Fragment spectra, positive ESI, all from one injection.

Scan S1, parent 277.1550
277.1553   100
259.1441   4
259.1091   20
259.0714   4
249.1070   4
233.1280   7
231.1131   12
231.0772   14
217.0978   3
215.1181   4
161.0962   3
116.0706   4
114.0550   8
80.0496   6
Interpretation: Ion formula probably C15H21N2O3+. This spectrum alone may not be enough to confirm it. It comes off at 145 s.
Peak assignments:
- 80.0496: C5H6N+ (loss of C10H15NO3)
- 114.0550: C5H8NO2+ (loss of C10H13NO)
- 116.0706: C5H10NO2+ (loss of C10H11NO)
- 161.0962: C11H13O+ (loss of C4H8N2O2)
- 215.1181: C13H15N2O+ (loss of C2H6O2)
- 217.0978: C12H13N2O2+ (loss of C3H8O)
- 231.1131: C13H15N2O2+ (loss of C2H6O)
- 233.1280: C13H17N2O2+ (loss of C2H4O)
- 259.1441: C15H19N2O2+ (loss of H2O)
- 277.1553: C15H21N2O3+ precursor

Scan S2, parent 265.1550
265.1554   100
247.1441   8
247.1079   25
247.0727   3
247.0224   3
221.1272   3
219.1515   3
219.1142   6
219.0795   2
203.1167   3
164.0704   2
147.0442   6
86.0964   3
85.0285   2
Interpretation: C14H21N2O3+; most likely C14H20N2O3 as [M+H]+. No structure assigned. It comes off at 145 s.

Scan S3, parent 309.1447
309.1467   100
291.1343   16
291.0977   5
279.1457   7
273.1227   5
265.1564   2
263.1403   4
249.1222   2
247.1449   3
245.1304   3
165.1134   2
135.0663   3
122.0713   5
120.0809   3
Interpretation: Mass differences fit H2O to 291.1343, 2 H2O to 273.1227, C2H4O2 to 249.1222. Low-mass fragments fit 165.1134 C8H13N4+, 122.0713 C6H8N3+, 120.0809 C8H10N+. Possible markers: 120.0809 (phenylalanine immonium). It comes off at 146 s.

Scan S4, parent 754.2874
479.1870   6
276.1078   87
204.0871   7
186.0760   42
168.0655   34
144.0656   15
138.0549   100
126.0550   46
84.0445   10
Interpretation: Tentatively CC(=O)NC1C(OC2C(CO)OC(O)C(NC(C)=O)C2OC(C)C(=O)O)OC(CO)C(OC2OC(CO)C(O)C(OC(C)C(=O)O)C2NC(C)=O)C1O or a related isomer (C30H49N3O20, [M+H-H2O]+). It comes off at 146 s.
Peak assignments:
- 84.0445: C4H6NO+
- 126.0550: C6H8NO2+
- 138.0549: C7H8NO2+
- 144.0656: C6H10NO3+
- 168.0655: C8H10NO3+
- 186.0760: C8H12NO4+
- 204.0871: C8H14NO5+
- 276.1078: C11H18NO7+
- 479.1870: C19H31N2O12+
Candidates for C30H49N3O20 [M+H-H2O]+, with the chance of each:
- 0.23 CC(=O)NC1C(OC2C(CO)OC(O)C(NC(C)=O)C2OC(C)C(=O)O)OC(CO)C(OC2OC(CO)C(O)C(OC(C)C(=O)O)C2NC(C)=O)C1O
- 0.77 not listed

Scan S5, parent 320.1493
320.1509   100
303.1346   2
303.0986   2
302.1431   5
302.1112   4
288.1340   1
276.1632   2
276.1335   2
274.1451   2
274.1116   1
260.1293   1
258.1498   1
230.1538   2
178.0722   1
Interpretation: C17H22NO5+; most likely C17H21NO5 as [M+H]+. No structure assigned. It comes off at 147 s.

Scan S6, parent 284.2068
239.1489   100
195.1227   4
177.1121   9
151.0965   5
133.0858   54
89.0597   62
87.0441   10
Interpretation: Tentatively 3,6,9,12,15-Pentaoxaheptadecan-1-ol, CCOCCOCCOCCOCCOCCO (C12H26O6, [M+NH4]+). Class: Organooxygen compounds. It comes off at 148 s.
Peak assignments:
- 87.0441: C4H7O2+ (loss of C8H23NO4)
- 89.0597: C4H9O2+ (loss of C8H21NO4)
- 151.0965: C6H15O4+ (loss of C6H15NO2)
- 195.1227: C8H19O5+ (loss of C4H11NO)
- 239.1489: C10H23O6+ (loss of C2H7N)
Candidates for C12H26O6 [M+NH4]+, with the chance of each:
- 0.55 3,6,9,12,15-Pentaoxaheptadecan-1-ol, CCOCCOCCOCCOCCOCCO
- 0.45 not listed

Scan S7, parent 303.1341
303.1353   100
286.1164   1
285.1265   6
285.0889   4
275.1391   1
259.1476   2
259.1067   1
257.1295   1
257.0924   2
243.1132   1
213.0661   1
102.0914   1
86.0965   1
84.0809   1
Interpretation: Ion formula C16H19N2O4+; adduct and structure open. Another ion of the same compound would help confirm this. It comes off at 148 s.

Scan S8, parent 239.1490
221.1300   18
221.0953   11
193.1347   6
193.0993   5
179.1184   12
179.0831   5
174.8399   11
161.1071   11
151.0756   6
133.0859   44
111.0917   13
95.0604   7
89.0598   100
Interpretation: [M+H]+ of C10H22O6; probably pentaethylene glycol, OCCOCCOCCOCCOCCO or a near isomer. Class: Organooxygen compounds. It comes off at 153 s.
Peak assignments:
- 89.0598: C4H9O2+ (loss of C6H14O4)
- 151.0756: C9H11O2+ (loss of CH12O4)
Candidates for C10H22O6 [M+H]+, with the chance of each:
- 0.43 pentaethylene glycol, OCCOCCOCCOCCOCCO
- 0.57 not listed

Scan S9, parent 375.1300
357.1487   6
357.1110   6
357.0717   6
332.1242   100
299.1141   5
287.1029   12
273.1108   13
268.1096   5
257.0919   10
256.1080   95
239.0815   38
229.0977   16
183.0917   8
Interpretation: Candidate ion formulas, none certain: C17H19N4O6+ (78% of fragment height). If right, neutral C17H18N4O6, [M+H]+. Under C17H19N4O6+: main product ions: 332.1242 C16H18N3O5+, 299.1141 C15H15N4O3+, 287.1029 C15H15N2O4+, 257.0919 C14H13N2O3+, 256.1080 C14H14N3O2+, 239.0815 C14H11N2O2+, 229.0977 C13H13N2O2+, 183.0917 C12H11N2+. Mass differences fit HNCO to 332.1242. It comes off at 153 s.

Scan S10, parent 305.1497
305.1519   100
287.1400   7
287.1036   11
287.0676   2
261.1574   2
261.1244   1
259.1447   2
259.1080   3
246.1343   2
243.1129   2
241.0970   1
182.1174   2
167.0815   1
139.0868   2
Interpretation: Mass differences fit H2O to 287.1400, CH2O2 to 259.1447, C2H6O to 259.1080. Low-mass fragments fit 167.0815 C8H11N2O2+, 139.0868 C7H11N2O+. It comes off at 155 s.

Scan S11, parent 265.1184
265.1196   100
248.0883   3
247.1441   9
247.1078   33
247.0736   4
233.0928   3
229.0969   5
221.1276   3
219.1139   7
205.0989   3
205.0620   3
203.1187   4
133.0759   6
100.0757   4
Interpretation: C13H17N2O4+; most likely C13H16N2O4 as [M+H]+. No structure assigned. It comes off at 156 s.
Peak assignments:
- 100.0757: C5H10NO+ (loss of C8H7NO3)
- 133.0759: C8H9N2+ (loss of C5H8O4)
- 203.1187: C12H15N2O+ (loss of CH2O3)
- 221.1276: C12H17N2O2+ (loss of CO2)
- 229.0969: C13H13N2O2+ (loss of 2 H2O)
- 233.0928: C12H13N2O3+ (loss of CH4O)
- 247.1078: C13H15N2O3+ (loss of H2O)
- 265.1196: C13H17N2O4+ precursor

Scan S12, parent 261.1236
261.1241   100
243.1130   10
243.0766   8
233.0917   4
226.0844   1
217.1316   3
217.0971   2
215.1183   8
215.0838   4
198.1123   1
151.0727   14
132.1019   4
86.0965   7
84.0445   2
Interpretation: Ion formula C14H17N2O3+; adduct and structure open. Class: Carboxylic acids and derivatives. A better scan would help confirm this. It comes off at 157 s.
Peak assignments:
- 84.0445: C4H6NO+ (loss of C10H11NO2)
- 86.0965: C5H12N+ (loss of C9H5NO3)
- 215.1183: C13H15N2O+ (loss of CH2O2)
- 217.0971: C12H13N2O2+ (loss of C2H4O)
- 233.0917: C12H13N2O3+ (loss of C2H4)
- 243.1130: C14H15N2O2+ (loss of H2O)
- 261.1241: C14H17N2O3+ precursor

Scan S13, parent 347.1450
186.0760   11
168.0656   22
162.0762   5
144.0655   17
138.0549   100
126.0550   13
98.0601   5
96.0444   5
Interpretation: Tentatively (NAM)-A, CC(=O)NC1C(O)OC(CO)C(O)C1OC(C)C(=O)NC(C)C(=O)O (C14H24N2O9, [M+H-H2O]+). Class: Organooxygen compounds. It comes off at 157 s.
Peak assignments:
- 96.0444: C5H6NO+
- 98.0601: C5H8NO+
- 126.0550: C6H8NO2+
- 138.0549: C7H8NO2+
- 144.0655: C6H10NO3+
- 162.0762: C6H12NO4+ (loss of C8H11NO4)
- 168.0656: C8H10NO3+ (loss of C6H13NO5)
- 186.0760: C8H12NO4+ (loss of C6H11NO4)
Candidates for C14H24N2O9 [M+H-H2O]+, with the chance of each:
- 0.51 (NAM)-A, CC(=O)NC1C(O)OC(CO)C(O)C1OC(C)C(=O)NC(C)C(=O)O
- 0.49 not listed

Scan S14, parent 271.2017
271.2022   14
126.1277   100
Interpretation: Ion formula probably C14H27N2O3+. It comes off at 160 s.
Peak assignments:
- 126.1277: C8H16N+ (loss of C6H11NO3)
- 271.2022: C14H27N2O3+ precursor

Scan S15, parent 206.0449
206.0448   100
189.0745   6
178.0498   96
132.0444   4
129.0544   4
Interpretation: C10H8NO4+; most likely C10H7NO4 as [M+H]+. No structure assigned. Class: Quinolines and derivatives. A better scan would help confirm this. It comes off at 163 s.
Peak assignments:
- 132.0444: C8H6NO+ (loss of C2H2O3)
- 178.0498: C9H8NO3+ (loss of CO)
- 206.0448: C10H8NO4+ precursor
Candidates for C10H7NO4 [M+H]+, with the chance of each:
- 0.23 xanthurenic acid, O=C(O)c1cc(O)c2cccc(O)c2n1
- 0.04 6-hydroxykynurenic acid, O=C(O)c1cc(=O)c2cc(O)ccc2[nH]1
- 0.73 not listed

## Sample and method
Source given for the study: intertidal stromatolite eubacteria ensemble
MS platform: Q Exactive
Study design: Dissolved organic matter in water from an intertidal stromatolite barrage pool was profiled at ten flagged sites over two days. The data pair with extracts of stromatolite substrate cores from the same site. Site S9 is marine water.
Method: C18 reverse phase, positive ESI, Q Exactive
Site: S6
Material: pool water (dissolved organic matter)
Setting: stromatolite barrage pool
Study: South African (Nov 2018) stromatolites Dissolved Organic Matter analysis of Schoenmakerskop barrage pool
